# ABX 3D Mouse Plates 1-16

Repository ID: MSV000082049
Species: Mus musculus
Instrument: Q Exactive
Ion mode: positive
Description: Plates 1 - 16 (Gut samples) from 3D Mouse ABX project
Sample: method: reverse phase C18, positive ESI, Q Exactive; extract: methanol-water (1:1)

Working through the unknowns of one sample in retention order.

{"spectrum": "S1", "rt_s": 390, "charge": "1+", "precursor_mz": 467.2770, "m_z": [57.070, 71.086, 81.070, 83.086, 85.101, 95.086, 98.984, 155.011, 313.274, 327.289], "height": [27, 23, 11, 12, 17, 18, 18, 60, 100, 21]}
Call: Ion formula probably C22H44O8P+. Likely class: Glycerophospholipids. Estimated probability 0.68.
Peak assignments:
327.289 = C20H39O3+ loss of C2H5O5P
313.274 = C19H37O3+ loss of C3H7O5P
155.011 = C3H8O5P+
98.984 = H4O4P+
95.086 = C7H11+
85.101 = C6H13+
83.086 = C6H11+
81.070 = C6H9+
71.086 = C5H11+
57.070 = C4H9+

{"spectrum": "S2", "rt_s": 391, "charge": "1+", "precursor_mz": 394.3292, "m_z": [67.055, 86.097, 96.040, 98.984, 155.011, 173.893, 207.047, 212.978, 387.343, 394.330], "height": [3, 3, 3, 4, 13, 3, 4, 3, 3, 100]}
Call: Low-mass fragments fit 86.097 C5H12N+, 67.055 C5H7+. Possible markers: 86.097 (leucine or isoleucine immonium).

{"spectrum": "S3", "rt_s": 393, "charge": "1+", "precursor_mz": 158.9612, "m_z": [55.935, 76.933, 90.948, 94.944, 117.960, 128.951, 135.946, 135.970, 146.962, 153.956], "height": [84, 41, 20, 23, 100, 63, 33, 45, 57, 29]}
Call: Reads as inorganic or metal-containing ion. Estimated probability 0.80.

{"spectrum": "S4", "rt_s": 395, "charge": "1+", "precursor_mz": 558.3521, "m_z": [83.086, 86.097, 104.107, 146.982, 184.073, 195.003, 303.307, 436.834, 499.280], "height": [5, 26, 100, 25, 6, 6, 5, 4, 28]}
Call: A weak lead: LPC 19:1, C27H54NO7P, [M+Na]+. Estimated probability 0.50.
Peak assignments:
499.280 = C24H45NaO7P+ loss of C3H9N
195.003 = C3H9NaO6P+
146.982 = C2H5NaO4P+
104.107 = C5H14NO+
86.097 = C5H12N+
83.086 = C6H11+

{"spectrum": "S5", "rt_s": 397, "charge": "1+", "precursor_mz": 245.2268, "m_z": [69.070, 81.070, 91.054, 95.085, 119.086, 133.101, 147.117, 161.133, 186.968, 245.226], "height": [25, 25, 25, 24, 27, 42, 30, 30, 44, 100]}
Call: The ion is C18H29+. Estimated probability 1.00.
Peak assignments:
245.226 = C18H29+ (precursor)
161.133 = C12H17+ loss of C6H12
147.117 = C11H15+ loss of C7H14
133.101 = C10H13+ loss of C8H16
119.086 = C9H11+ loss of C9H18
95.085 = C7H11+ loss of C11H18
91.054 = C7H7+ loss of C11H22
81.070 = C6H9+ loss of C12H20
69.070 = C5H9+ loss of C13H20
Candidates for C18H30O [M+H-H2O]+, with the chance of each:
octadeca-7,9,12,15-tetraen-6-ol, CCC=CCC=CCC=CC=CC(O)CCCCC, p=0.44
octadeca-3,6,10,12-tetraen-9-ol, CCC=CCC=CCC(O)C=CC=CCCCCC, p=0.06
octadeca-4,6,9,12-tetraen-3-ol, CCCCCC=CCC=CCC=CC=CC(O)CC, p=0.04
not listed, p=0.46

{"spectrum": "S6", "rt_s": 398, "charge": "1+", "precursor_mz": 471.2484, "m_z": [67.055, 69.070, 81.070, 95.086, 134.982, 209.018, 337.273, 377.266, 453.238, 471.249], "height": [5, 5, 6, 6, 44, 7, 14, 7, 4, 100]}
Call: [M+Na]+ of C22H41O7P; a weak lead is CCCCCC=CCC=CCCCCCCCC(=O)OCC(O)COP(=O)(O)OC or something close to it. Likely class: Glycerophospholipids. Estimated probability 0.56.
Peak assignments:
471.249 = C22H41NaO7P+ (precursor)
453.238 = C22H39NaO6P+ loss of H2O
377.266 = C21H38NaO4+ loss of CH3O3P
337.273 = C21H37O3+ loss of CH4NaO4P
209.018 = C4H11NaO6P+
134.982 = CH5NaO4P+
95.086 = C7H11+
81.070 = C6H9+
69.070 = C5H9+
67.055 = C5H7+
Candidates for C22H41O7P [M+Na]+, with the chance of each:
CCCCCC=CCC=CCCCCCCCC(=O)OCC(O)COP(=O)(O)OC, p=0.56
CCCCCC=CCC=CCCCCCCCC(=O)OC(CO)COP(=O)(O)OC (in silico), p=0.04
not listed, p=0.40

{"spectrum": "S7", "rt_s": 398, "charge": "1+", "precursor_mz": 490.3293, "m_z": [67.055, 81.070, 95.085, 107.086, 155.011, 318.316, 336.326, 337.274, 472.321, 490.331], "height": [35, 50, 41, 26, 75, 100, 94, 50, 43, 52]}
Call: Likely the lipid LPE O-20:3 (C25H48NO6P, [M+H]+). Estimated probability 0.89.
Peak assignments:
490.331 = C25H49NO6P+ (precursor)
472.321 = C25H47NO5P+ loss of H2O
337.274 = C21H37O3+ loss of C4H12NO3P
336.326 = C22H42NO+ loss of C3H7O5P
318.316 = C22H40N+ loss of C3H9O6P
155.011 = C3H8O5P+
107.086 = C8H11+
95.085 = C7H11+
81.070 = C6H9+
67.055 = C5H7+

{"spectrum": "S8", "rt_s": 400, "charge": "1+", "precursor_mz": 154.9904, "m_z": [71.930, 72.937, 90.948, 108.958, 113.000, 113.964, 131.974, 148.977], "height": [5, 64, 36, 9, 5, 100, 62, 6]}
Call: Reads as inorganic or metal-containing ion. Estimated probability 0.80.

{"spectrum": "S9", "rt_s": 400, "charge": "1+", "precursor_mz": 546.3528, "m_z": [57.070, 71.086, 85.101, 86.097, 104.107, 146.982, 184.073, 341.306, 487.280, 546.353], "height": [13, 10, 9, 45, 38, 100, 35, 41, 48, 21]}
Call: C26H54NNaO7P+; most likely C26H54NO7P as [M+Na]+. No structure assigned. Likely class: Glycerophospholipids. Estimated probability 0.98.
Peak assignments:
546.353 = C26H54NNaO7P+ (precursor)
487.280 = C23H45NaO7P+ loss of C3H9N
341.306 = C21H41O3+
146.982 = C2H5NaO4P+
104.107 = C5H14NO+
86.097 = C5H12N+
85.101 = C6H13+
71.086 = C5H11+
57.070 = C4H9+

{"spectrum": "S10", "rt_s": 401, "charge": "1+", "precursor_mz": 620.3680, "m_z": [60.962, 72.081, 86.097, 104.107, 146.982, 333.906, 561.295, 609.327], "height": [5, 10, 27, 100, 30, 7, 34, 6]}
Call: A weak lead: LPC 24:5, C32H56NO7P, [M+Na]+. Estimated probability 0.70.
Peak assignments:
561.295 = C29H47NaO7P+ loss of C3H9N
146.982 = C2H5NaO4P+
104.107 = C5H14NO+
86.097 = C5H12N+
72.081 = C4H10N+

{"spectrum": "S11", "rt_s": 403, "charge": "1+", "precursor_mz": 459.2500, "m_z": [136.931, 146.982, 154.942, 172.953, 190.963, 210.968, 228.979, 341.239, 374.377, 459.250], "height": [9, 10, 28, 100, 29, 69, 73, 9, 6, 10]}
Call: Ion formula probably C21H41NaO7P+. A better scan would help confirm this. Much of the strong signal is not assigned to this ion.

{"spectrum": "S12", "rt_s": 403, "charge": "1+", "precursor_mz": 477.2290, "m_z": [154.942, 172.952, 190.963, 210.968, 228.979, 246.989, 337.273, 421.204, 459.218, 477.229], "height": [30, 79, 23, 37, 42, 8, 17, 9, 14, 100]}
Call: Losses from the precursor: H2O to 459.218.

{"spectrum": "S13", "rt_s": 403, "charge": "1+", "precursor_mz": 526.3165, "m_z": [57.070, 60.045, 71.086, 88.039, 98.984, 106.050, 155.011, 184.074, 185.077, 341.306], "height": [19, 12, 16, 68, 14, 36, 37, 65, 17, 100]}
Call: Low-mass fragments fit 106.050 C3H8NO3+, 88.039 C3H6NO2+, 71.086 C5H11+, 60.045 C2H6NO+, 57.070 C4H9+.

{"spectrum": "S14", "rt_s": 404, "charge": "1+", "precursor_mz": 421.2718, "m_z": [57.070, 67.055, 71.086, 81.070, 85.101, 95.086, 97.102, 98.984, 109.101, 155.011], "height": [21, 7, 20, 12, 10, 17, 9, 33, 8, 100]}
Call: Ion formula probably C21H42O6P+. Likely class: Glycerophospholipids. Estimated probability 0.74.
Peak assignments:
155.011 = C3H8O5P+
109.101 = C8H13+
98.984 = H4O4P+
97.102 = C7H13+
95.086 = C7H11+
85.101 = C6H13+
81.070 = C6H9+
71.086 = C5H11+
67.055 = C5H7+
57.070 = C4H9+
Candidates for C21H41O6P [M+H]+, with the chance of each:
CPA(18:0/0:0), CCCCCCCCCCCCCCCCCC(=O)OCC1COP(=O)(O)O1, p=0.41
not listed, p=0.59

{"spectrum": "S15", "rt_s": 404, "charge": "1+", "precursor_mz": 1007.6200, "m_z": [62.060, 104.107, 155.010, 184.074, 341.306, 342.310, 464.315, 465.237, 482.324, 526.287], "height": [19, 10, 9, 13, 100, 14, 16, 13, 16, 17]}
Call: Low-mass fragments fit 104.107 C5H14NO+, 62.060 C2H8NO+.

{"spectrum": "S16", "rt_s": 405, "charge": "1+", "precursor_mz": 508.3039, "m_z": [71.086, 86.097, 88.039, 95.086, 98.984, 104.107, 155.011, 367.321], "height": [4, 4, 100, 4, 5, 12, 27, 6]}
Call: Ion formula probably C24H47NO8P+. Likely class: Glycerophospholipids. Estimated probability 0.81.
Peak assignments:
367.321 = C23H43O3+ loss of CH4NO5P
155.011 = C3H8O5P+
104.107 = C5H14NO+
98.984 = H4O4P+
95.086 = C7H11+
88.039 = C3H6NO2+
86.097 = C5H12N+
71.086 = C5H11+

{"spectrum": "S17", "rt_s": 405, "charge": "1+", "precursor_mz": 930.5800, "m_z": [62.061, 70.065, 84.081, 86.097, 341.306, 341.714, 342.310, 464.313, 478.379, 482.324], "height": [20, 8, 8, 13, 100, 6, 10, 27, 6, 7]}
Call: Low-mass fragments fit 86.097 C5H12N+, 84.081 C5H10N+, 70.065 C4H8N+, 62.061 C2H8NO+.

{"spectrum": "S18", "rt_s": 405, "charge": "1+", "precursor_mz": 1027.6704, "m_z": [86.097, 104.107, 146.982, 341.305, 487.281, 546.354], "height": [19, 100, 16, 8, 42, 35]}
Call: Low-mass fragments fit 104.107 C5H14NO+, 86.097 C5H12N+. Possible markers: 104.107 (choline), 86.097 (leucine or isoleucine immonium).

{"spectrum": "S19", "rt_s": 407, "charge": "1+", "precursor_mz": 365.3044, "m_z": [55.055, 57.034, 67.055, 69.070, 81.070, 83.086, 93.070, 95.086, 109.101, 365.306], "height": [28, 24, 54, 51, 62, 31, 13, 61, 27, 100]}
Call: Ion formula probably C23H41O3+. Possibly formed in the source. Estimated probability 0.74.
Peak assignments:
365.306 = C23H41O3+ (precursor)
109.101 = C8H13+
95.086 = C7H11+
93.070 = C7H9+
83.086 = C6H11+
81.070 = C6H9+
69.070 = C5H9+
67.055 = C5H7+
57.034 = C3H5O+
55.055 = C4H7+

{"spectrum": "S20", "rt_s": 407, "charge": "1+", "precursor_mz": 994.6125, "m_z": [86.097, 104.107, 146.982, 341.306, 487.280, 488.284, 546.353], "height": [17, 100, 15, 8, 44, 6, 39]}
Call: Low-mass fragments fit 104.107 C5H14NO+, 86.097 C5H12N+. Possible markers: 104.107 (choline), 86.097 (leucine or isoleucine immonium).

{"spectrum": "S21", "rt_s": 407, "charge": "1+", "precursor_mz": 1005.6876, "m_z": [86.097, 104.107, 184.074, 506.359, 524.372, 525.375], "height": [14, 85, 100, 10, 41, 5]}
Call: Low-mass fragments fit 104.107 C5H14NO+, 86.097 C5H12N+. Possible markers: 104.107 (choline).

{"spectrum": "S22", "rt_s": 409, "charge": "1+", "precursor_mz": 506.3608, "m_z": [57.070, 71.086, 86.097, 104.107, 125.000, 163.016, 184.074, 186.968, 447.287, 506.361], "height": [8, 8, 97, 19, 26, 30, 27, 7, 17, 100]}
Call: Likely the lipid LPC 18:0 (C26H54NO7P, [M+H-H2O]+). Estimated probability 0.86.
Peak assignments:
506.361 = C26H53NO6P+ (precursor)
447.287 = C23H44O6P+ loss of C3H9N
184.074 = C5H15NO4P+
163.016 = C5H8O4P+
125.000 = C2H6O4P+
104.107 = C5H14NO+
86.097 = C5H12N+
71.086 = C5H11+
57.070 = C4H9+

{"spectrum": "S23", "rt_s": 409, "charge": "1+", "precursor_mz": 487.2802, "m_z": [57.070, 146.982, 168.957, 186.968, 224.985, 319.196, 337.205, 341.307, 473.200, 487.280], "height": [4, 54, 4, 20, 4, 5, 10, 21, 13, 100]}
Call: C23H45NaO7P+; most likely C23H45O7P as [M+Na]+. No structure assigned. A better scan would help confirm this. Estimated probability 0.74.
Peak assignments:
487.280 = C23H45NaO7P+ (precursor)
341.307 = C21H41O3+ loss of C2H4NaO4P
146.982 = C2H5NaO4P+
57.070 = C4H9+
Candidates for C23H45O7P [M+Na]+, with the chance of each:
CCCCCCCCCCCCCCCCCC(=O)OCC(O)COP1(=O)OCCO1 (in silico), p=0.09
C=COP(=O)(O)OCC(CO)OC(=O)CCCCCCCCCCCCCCCCC, p=0.06
not listed, p=0.85

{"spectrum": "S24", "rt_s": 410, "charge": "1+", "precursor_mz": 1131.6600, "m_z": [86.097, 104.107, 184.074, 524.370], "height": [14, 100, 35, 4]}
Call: Low-mass fragments fit 104.107 C5H14NO+, 86.097 C5H12N+. Possible markers: 104.107 (choline).

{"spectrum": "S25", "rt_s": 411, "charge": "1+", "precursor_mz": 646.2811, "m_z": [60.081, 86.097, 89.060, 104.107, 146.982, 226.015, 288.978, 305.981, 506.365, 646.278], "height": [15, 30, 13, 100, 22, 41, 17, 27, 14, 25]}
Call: Low-mass fragments fit 104.107 C5H14NO+, 89.060 C4H9O2+, 86.097 C5H12N+, 60.081 C3H10N+. Possible markers: 104.107 (choline), 86.097 (leucine or isoleucine immonium).

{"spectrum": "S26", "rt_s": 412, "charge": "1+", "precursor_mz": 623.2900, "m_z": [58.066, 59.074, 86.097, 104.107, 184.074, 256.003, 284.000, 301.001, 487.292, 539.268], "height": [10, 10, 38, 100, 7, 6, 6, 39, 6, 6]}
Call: Low-mass fragments fit 104.107 C5H14NO+, 86.097 C5H12N+, 58.066 C3H8N+. Possible markers: 104.107 (choline).

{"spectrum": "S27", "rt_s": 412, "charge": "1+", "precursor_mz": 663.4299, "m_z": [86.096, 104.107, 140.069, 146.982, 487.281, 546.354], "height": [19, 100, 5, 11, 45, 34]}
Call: Low-mass fragments fit 104.107 C5H14NO+, 86.096 C5H12N+. Possible markers: 104.107 (choline), 86.096 (leucine or isoleucine immonium).

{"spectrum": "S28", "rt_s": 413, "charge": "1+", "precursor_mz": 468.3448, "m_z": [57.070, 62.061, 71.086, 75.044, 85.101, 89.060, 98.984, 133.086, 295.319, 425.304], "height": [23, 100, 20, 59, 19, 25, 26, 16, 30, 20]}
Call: Likely the lipid LPE O-18:0 (C23H50NO6P, [M+H]+). Estimated probability 0.71.
Peak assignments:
425.304 = C21H46O6P+ loss of C2H5N
98.984 = H4O4P+
85.101 = C6H13+
75.044 = C3H7O2+
71.086 = C5H11+
62.061 = C2H8NO+
57.070 = C4H9+

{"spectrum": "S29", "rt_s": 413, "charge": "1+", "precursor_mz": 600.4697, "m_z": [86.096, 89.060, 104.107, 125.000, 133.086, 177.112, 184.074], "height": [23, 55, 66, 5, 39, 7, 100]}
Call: Low-mass fragments fit 133.086 C6H13O3+, 104.107 C5H14NO+, 89.060 C4H9O2+, 86.096 C5H12N+. Possible markers: 133.086 (polyethylene glycol unit), 104.107 (choline), 89.060 (polyethylene glycol unit).

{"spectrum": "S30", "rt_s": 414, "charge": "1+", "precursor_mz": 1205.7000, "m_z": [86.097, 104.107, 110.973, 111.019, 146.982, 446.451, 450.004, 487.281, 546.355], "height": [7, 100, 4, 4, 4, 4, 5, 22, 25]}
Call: Low-mass fragments fit 104.107 C5H14NO+, 86.097 C5H12N+. Possible markers: 104.107 (choline).

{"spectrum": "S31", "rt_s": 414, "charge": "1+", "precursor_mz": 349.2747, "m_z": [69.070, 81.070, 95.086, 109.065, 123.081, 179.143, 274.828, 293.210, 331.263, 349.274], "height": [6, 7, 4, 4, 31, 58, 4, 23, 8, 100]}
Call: [M+H]+ of C22H36O3; a weak lead is 12,15-Epoxy-13,14-dimethyleicosa-10,12,14-trienoic acid, CCCCCc1oc(C=CCCCCCCCCC(=O)O)c(C)c1C or something close to it. Estimated probability 0.50.
Peak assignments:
349.274 = C22H37O3+ (precursor)
331.263 = C22H35O2+ loss of H2O
179.143 = C12H19O+ loss of C10H18O2
123.081 = C8H11O+
109.065 = C7H9O+
95.086 = C7H11+
81.070 = C6H9+
69.070 = C5H9+
Candidates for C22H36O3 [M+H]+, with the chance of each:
12,15-Epoxy-13,14-dimethyleicosa-10,12,14-trienoic acid, CCCCCc1oc(C=CCCCCCCCCC(=O)O)c(C)c1C, p=0.38
not listed, p=0.62

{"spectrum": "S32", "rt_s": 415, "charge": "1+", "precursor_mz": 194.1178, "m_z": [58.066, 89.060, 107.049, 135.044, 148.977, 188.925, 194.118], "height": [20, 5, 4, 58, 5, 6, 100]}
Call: Tentatively (4-carboxyphenyl)methyl-trimethylazanium, C[N+](C)(C)Cc1ccc(C(=O)O)cc1 (C11H16NO2, [M]+). Estimated probability 0.57.
Peak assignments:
194.118 = C11H16NO2+ (precursor)
135.044 = C8H7O2+ loss of C3H9N
107.049 = C7H7O+ loss of C4H9NO
58.066 = C3H8N+ loss of C8H8O2
Candidates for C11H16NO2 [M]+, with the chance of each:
(4-carboxyphenyl)methyl-trimethylazanium, C[N+](C)(C)Cc1ccc(C(=O)O)cc1, p=0.57
(3-carboxyphenyl)methyl-trimethylazanium, C[N+](C)(C)Cc1cccc(C(=O)O)c1, p=0.06
not listed, p=0.37

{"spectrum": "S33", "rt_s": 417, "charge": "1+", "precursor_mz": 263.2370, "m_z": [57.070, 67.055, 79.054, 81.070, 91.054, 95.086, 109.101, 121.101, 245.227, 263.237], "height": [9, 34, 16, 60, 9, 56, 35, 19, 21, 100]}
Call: The ion is C18H31O+. Likely class: Fatty Acyls. Estimated probability 1.00.
Peak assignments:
263.237 = C18H31O+ (precursor)
245.227 = C18H29+ loss of H2O
121.101 = C9H13+ loss of C9H18O
109.101 = C8H13+ loss of C10H18O
95.086 = C7H11+ loss of C11H20O
91.054 = C7H7+ loss of C11H24O
81.070 = C6H9+ loss of C12H22O
79.054 = C6H7+ loss of C12H24O
67.055 = C5H7+ loss of C13H24O
57.070 = C4H9+

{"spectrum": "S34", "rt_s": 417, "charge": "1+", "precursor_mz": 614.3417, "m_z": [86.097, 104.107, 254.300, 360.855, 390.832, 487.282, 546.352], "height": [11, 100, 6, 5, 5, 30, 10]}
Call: Low-mass fragments fit 104.107 C5H14NO+, 86.097 C5H12N+. Possible markers: 104.107 (choline).
